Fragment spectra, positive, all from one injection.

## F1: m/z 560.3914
strong (>30%): 448.2657 [C23H39NNaO6+] 560.3925 [C31H55NNaO6+ precursor]
medium (5-30%): 190.1251 216.0991 [C11H15NNaO2+] 236.1270 [C13H18NO3+] 237.1323 254.1398 [C13H20NO4+] 276.1220 [C15H18NO4+] 336.1400 [C15H23NNaO6+] 388.2453 [C21H35NNaO4+] 449.2680 500.3700 [C29H51NNaO4+ loss of C2H4O2] 501.3767 [C29H52NNaO4+•] 558.3765
weak (<5%): 162.1258 [C9H17NNa+] 163.1112 [C11H15O+] 181.1224 [C11H17O2+] 208.1373 232.1346 389.2452 557.3730 557.4167
Annotation?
Likely formula C31H55NO6 ([M+Na]+, ion C31H55NNaO6+). Eluted at 503 s.

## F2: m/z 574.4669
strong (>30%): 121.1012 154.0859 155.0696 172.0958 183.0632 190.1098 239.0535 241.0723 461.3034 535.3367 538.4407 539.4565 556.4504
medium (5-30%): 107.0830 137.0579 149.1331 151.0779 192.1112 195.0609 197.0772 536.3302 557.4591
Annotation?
Ion formula probably C32H64NO7+. This scan alone may not settle the call. Eluted at 486 s.

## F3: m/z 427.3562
strong (>30%): 427.3571 [C29H47O2+ precursor]
medium (5-30%): 97.1018 [C7H13+] 107.0858 [C8H11+] 121.1001 133.1008 [C10H13+] 145.1008 [C11H13+] 147.1172 [C11H15+] 149.1329 [C11H17+] 157.1020 [C12H13+] 159.1179 161.1332 [C12H17+] 175.1115 [C12H15O+] 197.1322 [C15H17+] 253.1956 [C19H25+] 271.2063 [C19H27O+] 391.3354 [C29H43+ loss of 2 H2O] 409.3471 [C29H45O+ loss of H2O]
weak (<5%): 119.0865 173.1322 [C13H17+] 213.1620 289.2157 [C19H29O2+] 410.3531
Annotation?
Likely formula C29H46O2 ([M+H]+, ion C29H47O2+). Likely class: Steroids and steroid derivatives. Eluted at 509 s.

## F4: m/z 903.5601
strong (>30%): 538.2573 565.2443 [C33H33N4O5+] 625.2650 [C35H37N4O7+] 626.2676 903.5626 [C55H75N4O7+ precursor]
medium (5-30%): 358.1983 503.2433 521.2534 537.2493 [C32H33N4O4+] 539.2577 566.2487 581.2761 [C34H37N4O5+] 607.2518 [C35H35N4O6+] 608.2543 624.2543 627.2724 844.5083 885.5542 [C55H73N4O6+ loss of H2O] 886.5488
weak (<5%): 376.2084 [C16H30N3O7+] 504.2516 522.2564
Best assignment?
Ion formula probably C55H75N4O7+. This scan alone may not settle the call. Eluted at 494 s.

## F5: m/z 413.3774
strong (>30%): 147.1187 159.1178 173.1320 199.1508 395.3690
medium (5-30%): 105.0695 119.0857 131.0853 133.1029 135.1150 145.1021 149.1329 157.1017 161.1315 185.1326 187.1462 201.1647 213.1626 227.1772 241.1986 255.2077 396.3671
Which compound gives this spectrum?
Composition C29H49O+; not identified further. This scan alone may not settle the call. Eluted at 508 s.

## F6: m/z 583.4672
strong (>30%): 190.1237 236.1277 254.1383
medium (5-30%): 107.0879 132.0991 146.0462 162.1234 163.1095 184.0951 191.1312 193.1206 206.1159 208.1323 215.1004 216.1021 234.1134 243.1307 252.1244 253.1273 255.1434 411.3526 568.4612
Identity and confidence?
By mass alone: 162.1234 C6H16N3O2+. Eluted at 501 s.

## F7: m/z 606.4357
strong (>30%): 217.1215 [C14H17O2+] 235.1326 [C14H19O3+] 258.1488 [C16H20NO2+] 276.1590 [C16H22NO3+] 322.1660 [C17H24NO5+] 336.1806 [C18H26NO5+] 434.2905 [C25H40NO5+]
medium (5-30%): 149.0953 [C10H13O+] 189.1263 [C13H17O+] 190.1223 [C12H16NO+] 218.1277 236.1350 259.1517 277.1618 304.1554 [C17H22NO4+] 323.1661 337.1833 364.1737 [C19H26NO6+] 382.1850 [C19H28NO7+] 435.2933 494.3074 606.4356 [C35H60NO7+ precursor]
Annotation?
Ion formula probably C35H60NO7+. This scan alone may not settle the call. Eluted at 511 s.

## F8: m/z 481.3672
strong (>30%): 201.1273 [C14H17O+] 219.1379 [C14H19O2+] 219.1740 [C15H23O+]
medium (5-30%): 95.0855 [C7H11+] 107.0874 109.1015 [C8H13+] 135.0804 [C9H11O+] 161.0946 163.1466 175.1106 175.1491 177.1621 187.1126 [C13H15O+] 189.1282 [C13H17O+] 202.1304 205.1959 [C15H25+] 207.2127 215.1432 [C15H19O+] 220.1752 233.1549 257.1897 [C18H25O+] 353.2834 [C25H37O+]
Best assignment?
Likely formula C32H48O3 ([M+H]+, ion C32H49O3+). Eluted at 513 s.

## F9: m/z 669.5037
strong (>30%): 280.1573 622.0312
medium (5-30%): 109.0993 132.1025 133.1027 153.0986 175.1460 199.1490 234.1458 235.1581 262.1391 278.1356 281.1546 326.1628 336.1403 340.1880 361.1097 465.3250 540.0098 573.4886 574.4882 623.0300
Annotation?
By mass alone: 132.1025 C6H14NO2+. Eluted at 496 s.

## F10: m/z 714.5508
strong (>30%): 262.2528 [C18H32N+]
medium (5-30%): 250.2530 [C17H32N+] 263.2571 272.2570 [C16H34NO2+] 280.2627 [C18H34NO+] 516.4754 [C34H62NO2+] 534.4899 [C34H64NO3+] 610.4657 [C35H64NO7+]
weak (<5%): 233.2263 [C17H29+] 245.2268 [C18H29+] 281.2649 284.1501 504.4765 517.4807 [C31H65O5+] 518.4927
Annotation?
A weak lead: HexCer 34:2;O3, C40H75NO9, [M+H]+. Eluted at 516 s.

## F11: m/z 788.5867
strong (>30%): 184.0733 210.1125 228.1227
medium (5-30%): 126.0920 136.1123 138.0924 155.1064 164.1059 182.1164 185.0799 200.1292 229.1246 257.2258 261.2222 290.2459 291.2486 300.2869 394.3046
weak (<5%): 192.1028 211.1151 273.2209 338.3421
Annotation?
By mass alone: 136.1123 C9H14N+, 126.0920 C7H12NO+. Eluted at 504 s.

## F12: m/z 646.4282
strong (>30%): 586.4079 [C33H57NNaO6+ loss of C2H4O2] 646.4276 [C35H61NNaO8+ precursor]
medium (5-30%): 216.1384 [C14H18NO+] 234.1496 [C14H20NO2+] 244.1319 262.1429 [C15H20NO3+] 280.1544 [C15H22NO4+] 298.1624 [C13H25NNaO5+] 362.1605 414.2587 474.2823 [C25H41NNaO6+] 475.2860 526.3829 534.3046 [C27H45NNaO8+] 587.4093
weak (<5%): 188.1436 [C13H18N+] 189.1264 [C13H17O+] 207.1383 [C13H19O2+] 235.1376 281.1559 535.3035 588.4160
What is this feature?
Ion formula probably C35H61NNaO8+. Eluted at 500 s.

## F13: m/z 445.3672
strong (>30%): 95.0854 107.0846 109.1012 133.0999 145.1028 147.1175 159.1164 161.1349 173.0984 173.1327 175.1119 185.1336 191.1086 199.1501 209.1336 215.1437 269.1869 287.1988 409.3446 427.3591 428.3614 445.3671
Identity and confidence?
Ion formula probably C29H49O3+. This scan alone may not settle the call. Eluted at 498 s.

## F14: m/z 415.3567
strong (>30%): 397.3459 [C28H45O+ loss of H2O] 415.3566 [C28H47O2+ precursor]
medium (5-30%): 95.0871 109.1017 [C8H13+] 121.1018 [C9H13+] 123.1154 133.1015 [C10H13+] 135.1171 [C10H15+] 145.1012 [C11H13+] 147.1171 [C11H15+] 157.1011 [C12H13+] 159.1178 173.1321 [C13H17+] 175.1118 [C12H15O+] 187.1465 199.1477 [C15H19+] 211.1463 213.1624 229.1565 271.2080 379.3333 398.3480
What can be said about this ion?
Likely formula C28H46O2 ([M+H]+, ion C28H47O2+). Eluted at 502 s.
Structure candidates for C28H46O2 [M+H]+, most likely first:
  CC(C)C(C)CCC(C)C1CCC2C3C(C=O)=C4CC(O)CCC4(C)C3CCC12C (0.17)
  7-Ketocampesterol, CC(C)C(C)CCC(C)C1CCC2C3C(=O)C=C4CC(O)CCC4(C)C3CCC12C (0.12)
  CCC(CCCC1CCC2C3C(=O)C=C4CC(O)CCC4(C)C3CCC12C)C(C)C (0.03)
  not listed (0.68)

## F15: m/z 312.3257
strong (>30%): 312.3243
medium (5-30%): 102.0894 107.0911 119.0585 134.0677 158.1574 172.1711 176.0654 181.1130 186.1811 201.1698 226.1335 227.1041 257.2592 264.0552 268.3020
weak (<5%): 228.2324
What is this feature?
Ion formula probably C20H42NO+. This scan alone may not settle the call. Eluted at 503 s.

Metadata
Source: Atta texana
Mass spectrometer: maXis
This injection: material: fungus garden; extract: dichloromethane-methanol (2:1); setting: fungus garden layer B; method: C18 reversed phase LC, maXis Q-TOF, ESI positive
Data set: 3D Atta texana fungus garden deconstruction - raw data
Keywords: Atta texana, Fungus-growing Atta texana
